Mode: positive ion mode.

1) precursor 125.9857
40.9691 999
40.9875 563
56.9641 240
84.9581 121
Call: Likely inorganic or metal-containing ion. This scan alone may not settle the call. RT = 4.4 min

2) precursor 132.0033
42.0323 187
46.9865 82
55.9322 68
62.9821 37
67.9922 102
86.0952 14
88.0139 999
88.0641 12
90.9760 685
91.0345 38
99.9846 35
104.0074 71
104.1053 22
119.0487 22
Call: Likely inorganic or metal-containing ion. This scan alone may not settle the call. RT = 4.4 min

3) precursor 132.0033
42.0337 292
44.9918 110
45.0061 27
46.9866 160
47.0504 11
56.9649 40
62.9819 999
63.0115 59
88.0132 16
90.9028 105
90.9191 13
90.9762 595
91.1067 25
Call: Likely inorganic or metal-containing ion. RT = 4.4 min

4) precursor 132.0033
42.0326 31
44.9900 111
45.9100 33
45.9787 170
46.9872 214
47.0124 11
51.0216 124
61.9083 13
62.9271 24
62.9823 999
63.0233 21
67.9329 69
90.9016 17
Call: Likely inorganic or metal-containing ion. RT = 4.4 min

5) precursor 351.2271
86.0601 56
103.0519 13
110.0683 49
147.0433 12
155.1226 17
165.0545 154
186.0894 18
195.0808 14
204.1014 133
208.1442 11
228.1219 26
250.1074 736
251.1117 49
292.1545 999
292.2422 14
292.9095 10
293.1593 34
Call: Ion formula probably C19H31N2O4+. RT = 4.4 min.
Peak formulas, by exact mass: m/z 86.0601 C4H8NO+; m/z 165.0545 C9H9O3+; m/z 204.1014 C12H14NO2+; m/z 250.1074 C13H16NO4+; m/z 292.1545 C16H22NO4+

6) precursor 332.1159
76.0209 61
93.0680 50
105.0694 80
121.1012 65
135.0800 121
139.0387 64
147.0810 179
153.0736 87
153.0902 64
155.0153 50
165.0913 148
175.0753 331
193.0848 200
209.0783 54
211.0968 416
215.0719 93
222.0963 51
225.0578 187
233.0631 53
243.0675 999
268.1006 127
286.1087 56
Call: C14H22NO6S+; most likely C14H21NO6S as [M+H]+. No structure assigned. RT = 4.4 min.
Peak formulas, by exact mass: m/z 76.0209 C2H6NS+; m/z 105.0694 C8H9+; m/z 121.1012 C9H13+; m/z 135.0800 C9H11O+; m/z 139.0387 C7H7O3+; m/z 147.0810 C10H11O+; m/z 153.0736 C9H13S+; m/z 153.0902 C9H13O2+; m/z 155.0153 C7H7O2S+; m/z 165.0913 C10H13O2+; m/z 175.0753 C11H11O2+; m/z 193.0848 C11H13O3+; m/z 211.0968 C11H15O4+; m/z 215.0719 C10H15O3S+; m/z 222.0963 C8H16NO6+; m/z 225.0578 C11H13O3S+; m/z 233.0631 C13H13O2S+; m/z 243.0675 C11H15O4S+; m/z 268.1006 C13H18NO3S+; m/z 286.1087 C13H20NO4S+

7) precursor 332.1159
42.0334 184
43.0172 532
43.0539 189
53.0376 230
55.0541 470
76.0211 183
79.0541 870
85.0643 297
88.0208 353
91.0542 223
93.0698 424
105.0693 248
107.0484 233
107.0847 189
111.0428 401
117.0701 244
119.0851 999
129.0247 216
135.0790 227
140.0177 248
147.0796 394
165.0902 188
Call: Ion formula probably C14H22NO6S+. This scan alone may not settle the call. RT = 4.4 min.
Peak formulas, by exact mass: m/z 42.0334 C2H4N+; m/z 43.0172 C2H3O+; m/z 43.0539 C3H7+; m/z 53.0376 C4H5+; m/z 55.0541 C4H7+; m/z 76.0211 C2H6NS+; m/z 79.0541 C6H7+; m/z 85.0643 C5H9O+; m/z 88.0208 C3H6NS+; m/z 91.0542 C7H7+; m/z 93.0698 C7H9+; m/z 105.0693 C8H9+; m/z 107.0484 C7H7O+; m/z 107.0847 C8H11+; m/z 111.0428 C6H7O2+; m/z 117.0701 C9H9+; m/z 119.0851 C9H11+; m/z 140.0177 C2H6NO6+; m/z 147.0796 C10H11O+; m/z 165.0902 C10H13O2+

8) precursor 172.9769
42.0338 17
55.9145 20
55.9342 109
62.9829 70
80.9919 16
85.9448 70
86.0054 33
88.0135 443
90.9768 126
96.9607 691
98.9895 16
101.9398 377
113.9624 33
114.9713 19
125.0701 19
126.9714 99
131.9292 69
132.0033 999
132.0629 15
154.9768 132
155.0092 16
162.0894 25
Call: Likely inorganic or metal-containing ion. RT = 4.4 min

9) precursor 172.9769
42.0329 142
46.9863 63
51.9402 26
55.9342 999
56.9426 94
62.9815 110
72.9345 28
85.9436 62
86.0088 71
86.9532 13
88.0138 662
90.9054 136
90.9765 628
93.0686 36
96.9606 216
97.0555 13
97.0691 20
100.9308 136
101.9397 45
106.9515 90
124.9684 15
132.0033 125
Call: Likely inorganic or metal-containing ion. RT = 4.4 min

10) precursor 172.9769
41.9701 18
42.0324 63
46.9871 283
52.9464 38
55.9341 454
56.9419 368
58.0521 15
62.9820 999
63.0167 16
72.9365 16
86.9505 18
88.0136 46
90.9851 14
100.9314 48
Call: Likely inorganic or metal-containing ion. RT = 4.4 min

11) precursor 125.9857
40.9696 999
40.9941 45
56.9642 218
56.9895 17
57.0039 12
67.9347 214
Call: Likely inorganic or metal-containing ion. RT = 4.5 min

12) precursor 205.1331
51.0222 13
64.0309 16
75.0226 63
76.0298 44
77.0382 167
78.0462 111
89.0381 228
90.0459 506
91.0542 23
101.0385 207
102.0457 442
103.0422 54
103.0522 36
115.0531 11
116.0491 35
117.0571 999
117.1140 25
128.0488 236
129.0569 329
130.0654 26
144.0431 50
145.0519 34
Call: [M+H]+ of C12H16N2O; best candidate, uncertain: 1-(1-methoxyindol-3-yl)-N,N-dimethylmethanamine, COn1cc(CN(C)C)c2ccccc21. Likely class: Indoles and derivatives. RT = 4.5 min.
Candidates for C12H16N2O [M+H]+, with the chance of each: 1-(1-methoxyindol-3-yl)-N,N-dimethylmethanamine, COn1cc(CN(C)C)c2ccccc21, p=57%; other, p=43%
Peak formulas, by exact mass: m/z 77.0382 C6H5+; m/z 78.0462 C6H6+•; m/z 89.0381 C7H5+; m/z 90.0459 C7H6+•; m/z 101.0385 C8H5+; m/z 102.0457 C8H6+•; m/z 117.0571 C8H7N+•; m/z 128.0488 C9H6N+; m/z 129.0569 C9H7N+•

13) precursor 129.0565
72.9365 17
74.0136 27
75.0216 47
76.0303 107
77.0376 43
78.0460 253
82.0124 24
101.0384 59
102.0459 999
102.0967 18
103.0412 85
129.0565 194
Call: Losses from the precursor: HCN to 102.0459. Fragments with one fitting formula: 101.0384 C8H5+. RT = 4.5 min

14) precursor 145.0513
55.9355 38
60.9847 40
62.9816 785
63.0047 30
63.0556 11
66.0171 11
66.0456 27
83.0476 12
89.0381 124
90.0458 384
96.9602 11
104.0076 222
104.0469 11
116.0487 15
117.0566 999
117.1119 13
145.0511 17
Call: Losses from the precursor: CO to 117.0566. Fragments with one fitting formula: 89.0381 C7H5+. RT = 4.5 min

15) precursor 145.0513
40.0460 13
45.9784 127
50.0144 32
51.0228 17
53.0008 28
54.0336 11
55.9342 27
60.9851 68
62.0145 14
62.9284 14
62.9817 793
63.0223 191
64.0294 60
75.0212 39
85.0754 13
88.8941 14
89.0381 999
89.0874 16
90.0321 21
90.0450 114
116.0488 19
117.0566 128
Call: Losses from the precursor: CO to 117.0566. Fragments with one fitting formula: 89.0381 C7H5+. RT = 4.5 min

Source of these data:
Source: Aspergillus section Flavi
Mass spectrometer: Agilent Quadrupole Time-of-Flight LC/MS
Study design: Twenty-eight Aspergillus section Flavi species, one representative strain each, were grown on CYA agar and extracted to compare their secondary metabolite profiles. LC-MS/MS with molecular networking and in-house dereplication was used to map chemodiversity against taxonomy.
Material: agar culture plugs
Time: 7 days
Medium: Czapek yeast agar (CYA)
Extract: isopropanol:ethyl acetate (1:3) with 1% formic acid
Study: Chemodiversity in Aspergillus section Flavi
